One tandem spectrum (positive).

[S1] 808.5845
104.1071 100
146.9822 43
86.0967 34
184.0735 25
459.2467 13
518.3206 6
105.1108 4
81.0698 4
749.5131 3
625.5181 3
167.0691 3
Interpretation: A weak lead: PC 36:2, C44H84NO8P, [M+Na]+. This scan alone may not settle the call. Eluted at 373 s.
Peaks:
- 86.0967: C5H12N+
- 104.1071: C5H14NO+
- 146.9822: C2H5NaO4P+
- 518.3206: C24H50NNaO7P+
